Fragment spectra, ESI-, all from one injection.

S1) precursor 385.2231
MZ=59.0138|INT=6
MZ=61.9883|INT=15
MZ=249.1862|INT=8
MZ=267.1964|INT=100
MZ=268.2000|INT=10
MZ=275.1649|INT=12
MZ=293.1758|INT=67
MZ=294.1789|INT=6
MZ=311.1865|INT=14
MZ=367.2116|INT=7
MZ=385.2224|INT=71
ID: Composition C20H33O7-; not identified further. Collision energy 27.5.

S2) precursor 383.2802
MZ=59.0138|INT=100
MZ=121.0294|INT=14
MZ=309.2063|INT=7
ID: Formula candidates: C22H39O5- (46% of fragment height). Assuming C22H39O5-: peaks explained: 121.0294 C7H5O2-, 59.0138 C2H3O2-. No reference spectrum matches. Collision energy 27.5.

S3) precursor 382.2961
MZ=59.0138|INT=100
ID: Fragments with one fitting formula: 59.0138 C2H3O2-. Formula candidates: C22H40NO4- (72% of fragment height). Top candidate: [M-H]- of C22H41NO4. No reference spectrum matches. Collision energy 27.5.

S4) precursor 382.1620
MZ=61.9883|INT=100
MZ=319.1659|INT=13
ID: Formula candidates: C17H24N3O7- (64% of fragment height). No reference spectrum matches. Collision energy 27.5.

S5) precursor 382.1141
MZ=59.0138|INT=4 <C2H3O2->
MZ=61.9883|INT=5
MZ=95.0139|INT=7 <C5H3O2->
MZ=100.0041|INT=100 <C3H2NO3->
MZ=113.0245|INT=13 <C5H5O3->
MZ=119.0503|INT=87 <C8H7O->
MZ=134.0475|INT=5
MZ=145.0296|INT=9 <C9H5O2->
MZ=148.0770|INT=4 <C9H10NO->
MZ=176.0714|INT=9 <C10H10NO2->
MZ=220.0614|INT=55 <C11H10NO4->
MZ=382.1146|INT=42 <precursor>
ID: C17H20NO9-; most likely C17H21NO9 as [M-H]-. No structure assigned. Collision energy 27.5.

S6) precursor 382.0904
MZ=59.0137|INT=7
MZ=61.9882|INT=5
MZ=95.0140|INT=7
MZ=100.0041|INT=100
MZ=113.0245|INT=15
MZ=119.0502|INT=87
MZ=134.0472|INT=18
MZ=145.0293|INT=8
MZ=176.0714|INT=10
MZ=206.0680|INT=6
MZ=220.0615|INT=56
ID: Fragments with one fitting formula: 134.0472 C5H4N5-, 119.0502 C8H7O-, 113.0245 C5H5O3-, 100.0041 C3H2NO3-, 95.0140 C5H3O2-, 59.0137 C2H3O2-. Formula: undetermined. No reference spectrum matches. Collision energy 27.5.

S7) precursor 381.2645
MZ=59.0138|INT=100 <C2H3O2->
MZ=239.1295|INT=5 <C13H19O4->
ID: Best ion formula, uncertain: C22H37O5-. Collision energy 27.5.

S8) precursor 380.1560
MZ=59.0138|INT=18 <C2H3O2->
MZ=61.9883|INT=4
MZ=71.0138|INT=32 <C3H3O2->
MZ=71.0502|INT=6 <C4H7O->
MZ=85.0295|INT=3 <C4H5O2->
MZ=88.0404|INT=5 <C3H6NO2->
MZ=89.0244|INT=8 <C3H5O3->
MZ=101.0244|INT=9 <C4H5O3->
MZ=113.0244|INT=5 <C5H5O3->
MZ=119.0351|INT=3 <C4H7O4->
MZ=128.0718|INT=3 <C6H10NO2->
MZ=146.0823|INT=57 <C6H12NO3->
MZ=308.1345|INT=5
MZ=380.1562|INT=100 <precursor>
ID: [M-H]- of C15H27NO10; probably CC(C)(COC1OC(CO)C(O)C(O)C1O)C(O)C(=O)NCCC(=O)O or a near isomer. Likely class: Fatty Acyls. Collision energy 27.5.
Ranked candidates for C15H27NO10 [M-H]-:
  CC(C)(COC1OC(CO)C(O)C(O)C1O)C(O)C(=O)NCCC(=O)O (0.70)
  something else (0.30)

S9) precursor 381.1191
MZ=59.0138|INT=14 <C2H3O2->
MZ=71.0137|INT=5 <C3H3O2->
MZ=93.0347|INT=4 <C6H5O->
MZ=95.0138|INT=4 <C5H3O2->
MZ=103.0037|INT=100 <C3H3O4->
MZ=108.0219|INT=4
MZ=136.0166|INT=26 <C7H4O3-•>
MZ=149.0242|INT=9 <C8H5O3->
MZ=205.0868|INT=15 <C12H13O3->
ID: Best ion formula, uncertain: C18H21O9-. Collision energy 27.5.

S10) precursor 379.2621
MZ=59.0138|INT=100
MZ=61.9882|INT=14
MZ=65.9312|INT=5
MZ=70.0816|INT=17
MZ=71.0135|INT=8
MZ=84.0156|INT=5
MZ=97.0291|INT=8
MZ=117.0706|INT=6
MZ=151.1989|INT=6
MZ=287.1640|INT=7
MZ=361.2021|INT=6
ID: Fragments with one fitting formula: 59.0138 C2H3O2-. Formula candidates: C19H40O5P- (26% of fragment height). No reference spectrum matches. Collision energy 27.5.

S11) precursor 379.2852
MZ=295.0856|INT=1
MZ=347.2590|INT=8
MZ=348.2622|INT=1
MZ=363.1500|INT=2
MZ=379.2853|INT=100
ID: C23H39O4-; most likely C23H40O4 as [M-H]-. No structure assigned. Collision energy 27.5.

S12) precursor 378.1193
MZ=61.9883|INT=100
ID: Best ion formula, uncertain: C18H20NO8-. Collision energy 27.5.

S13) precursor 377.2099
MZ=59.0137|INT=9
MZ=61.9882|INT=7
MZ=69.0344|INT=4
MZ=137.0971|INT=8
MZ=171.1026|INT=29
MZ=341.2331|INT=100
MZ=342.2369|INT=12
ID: Mass differences fit HCl to 341.2331. Fragments with one fitting formula: 137.0971 C9H13O-, 59.0137 C2H3O2-. Formula: undetermined. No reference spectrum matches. Collision energy 27.5.

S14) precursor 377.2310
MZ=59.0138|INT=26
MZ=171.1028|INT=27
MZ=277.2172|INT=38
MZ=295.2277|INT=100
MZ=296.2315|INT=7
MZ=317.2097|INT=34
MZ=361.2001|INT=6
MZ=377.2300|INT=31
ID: Mass differences fit C2H4O2 to 317.2097. Fragments with one fitting formula: 171.1028 C9H15O3-, 59.0138 C2H3O2-. Formula: undetermined. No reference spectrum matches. Collision energy 27.5.

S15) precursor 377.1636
MZ=59.0137|INT=73 <C2H3O2->
MZ=61.9883|INT=100
MZ=240.0355|INT=34
ID: Best ion formula, uncertain: C20H26ClN2O3-. Collision energy 27.5.

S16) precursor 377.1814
MZ=59.0138|INT=41 <C2H3O2->
MZ=61.9883|INT=5
MZ=71.0139|INT=4 <C3H3O2->
MZ=105.0195|INT=8 <C3H5O4->
MZ=139.1128|INT=41 <C9H15O->
MZ=149.0243|INT=12 <C8H5O3->
MZ=155.1078|INT=19 <C9H15O2->
MZ=161.0481|INT=5
MZ=177.0404|INT=4 <C6H9O6->
MZ=181.1232|INT=19 <C11H17O2->
MZ=183.1026|INT=49 <C10H15O3->
MZ=184.1061|INT=4
MZ=199.0978|INT=8 <C10H15O4->
MZ=199.1342|INT=6 <C11H19O3->
MZ=225.1132|INT=16 <C12H17O4->
MZ=243.1236|INT=94
MZ=244.1267|INT=9
MZ=296.0612|INT=4
MZ=314.1168|INT=4
MZ=329.1401|INT=13
MZ=359.1350|INT=7
MZ=377.1824|INT=100 <precursor>
ID: Best ion formula, uncertain: C17H29O9-. Collision energy 27.5.

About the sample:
Source given for the study: Sedum alfredii
Mass spectrometer: Q Exactive
Study: Reference metabolome of Sedum alfredii, several tissues, redundant spectra removed
